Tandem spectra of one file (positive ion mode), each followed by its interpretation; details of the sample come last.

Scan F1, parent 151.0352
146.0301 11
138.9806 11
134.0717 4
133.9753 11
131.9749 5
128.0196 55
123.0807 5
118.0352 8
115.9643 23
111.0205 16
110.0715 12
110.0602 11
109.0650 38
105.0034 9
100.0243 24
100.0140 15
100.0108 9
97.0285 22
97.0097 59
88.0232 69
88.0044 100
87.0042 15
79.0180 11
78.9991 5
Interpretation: By mass alone: 97.0285 C5H5O2+. No confident formula. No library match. tR 208 s.

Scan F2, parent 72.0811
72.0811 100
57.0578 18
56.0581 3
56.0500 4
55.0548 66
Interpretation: The ion is C4H10N+. tR 211 s.
Peak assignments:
  55.0548 = C4H7+
  56.0500 = C3H6N+
  72.0811 = C4H10N+ precursor

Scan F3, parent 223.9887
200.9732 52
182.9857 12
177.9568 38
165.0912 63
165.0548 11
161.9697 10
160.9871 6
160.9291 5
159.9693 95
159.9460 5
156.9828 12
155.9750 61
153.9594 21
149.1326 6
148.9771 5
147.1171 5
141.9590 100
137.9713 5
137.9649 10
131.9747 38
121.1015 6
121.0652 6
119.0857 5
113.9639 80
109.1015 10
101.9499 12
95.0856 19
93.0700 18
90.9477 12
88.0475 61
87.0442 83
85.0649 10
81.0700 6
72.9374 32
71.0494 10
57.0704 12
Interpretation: Likely inorganic or metal-containing ion. tR 211 s.

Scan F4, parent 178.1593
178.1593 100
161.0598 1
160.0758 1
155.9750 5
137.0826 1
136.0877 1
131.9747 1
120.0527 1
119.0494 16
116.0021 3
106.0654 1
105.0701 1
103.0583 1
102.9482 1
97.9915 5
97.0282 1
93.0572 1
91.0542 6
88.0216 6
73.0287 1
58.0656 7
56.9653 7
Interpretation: Best ion formula, uncertain: C12H20N+. tR 212 s.

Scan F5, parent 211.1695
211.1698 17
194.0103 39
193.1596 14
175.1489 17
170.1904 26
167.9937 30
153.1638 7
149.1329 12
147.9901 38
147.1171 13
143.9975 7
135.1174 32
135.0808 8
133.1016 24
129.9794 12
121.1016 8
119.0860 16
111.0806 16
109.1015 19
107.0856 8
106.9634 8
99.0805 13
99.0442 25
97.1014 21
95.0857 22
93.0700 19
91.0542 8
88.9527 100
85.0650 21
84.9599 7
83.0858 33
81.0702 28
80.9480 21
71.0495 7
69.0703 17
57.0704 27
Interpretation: The ion is C13H23O2+. tR 208 s.
Peak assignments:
  57.0704 = C4H9+
  69.0703 = C5H9+
  71.0495 = C4H7O+
  81.0702 = C6H9+
  83.0858 = C6H11+
  85.0650 = C5H9O+
  91.0542 = C7H7+
  93.0700 = C7H9+
  95.0857 = C7H11+
  97.1014 = C7H13+
  99.0442 = C5H7O2+
  99.0805 = C6H11O+
  107.0856 = C8H11+
  109.1015 = C8H13+
  111.0806 = C7H11O+
  121.1016 = C9H13+
  133.1016 = C10H13+
  135.1174 = C10H15+
  147.1171 = C11H15+
  149.1329 = C11H17+
  153.1638 = C11H21+
  175.1489 = C13H19+
  193.1596 = C13H21O+
  211.1698 = C13H23O2+ precursor

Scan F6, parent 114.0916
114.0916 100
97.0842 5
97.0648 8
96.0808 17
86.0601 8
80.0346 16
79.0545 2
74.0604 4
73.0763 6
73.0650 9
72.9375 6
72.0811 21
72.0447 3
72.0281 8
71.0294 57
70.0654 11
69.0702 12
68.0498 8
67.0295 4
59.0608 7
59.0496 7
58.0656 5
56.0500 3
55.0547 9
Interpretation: Ion C6H12NO+, likely [M+H]+ of C6H11NO; structure open. tR 211 s.
Peak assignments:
  55.0547 = C4H7+
  56.0500 = C3H6N+
  58.0656 = C3H8N+
  59.0496 = C3H7O+
  68.0498 = C4H6N+
  69.0702 = C5H9+
  70.0654 = C4H8N+
  72.0447 = C3H6NO+
  72.0811 = C4H10N+
  73.0650 = C4H9O+
  74.0604 = C3H8NO+
  79.0545 = C6H7+
  86.0601 = C4H8NO+
  96.0808 = C6H10N+
  97.0648 = C6H9O+
  114.0916 = C6H12NO+ precursor

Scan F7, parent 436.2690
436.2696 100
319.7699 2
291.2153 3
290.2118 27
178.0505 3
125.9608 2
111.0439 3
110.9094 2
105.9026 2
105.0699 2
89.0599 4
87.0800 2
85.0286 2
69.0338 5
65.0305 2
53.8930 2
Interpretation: Best ion formula, uncertain: C24H38NO6+. tR 209 s.
Peak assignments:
  69.0338 = C4H5O+
  85.0286 = C4H5O2+
  87.0800 = C5H11O+
  105.0699 = C8H9+
  111.0439 = C6H7O2+
  178.0505 = C9H8NO3+
  290.2118 = C18H28NO2+
  436.2696 = C24H38NO6+ precursor

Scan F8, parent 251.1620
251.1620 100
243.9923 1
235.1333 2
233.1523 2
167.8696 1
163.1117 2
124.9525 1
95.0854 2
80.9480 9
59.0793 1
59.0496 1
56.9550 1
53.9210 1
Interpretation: Losses from the precursor: H2O to 233.1523. By mass alone: 95.0854 C7H11+, 59.0496 C3H7O+. No confident formula. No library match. tR 207 s.

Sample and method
Organism or sample type: Mus musculus
Mass spectrometer: Q Exactive
This injection: material: blood plasma; time: 10 weeks
Study: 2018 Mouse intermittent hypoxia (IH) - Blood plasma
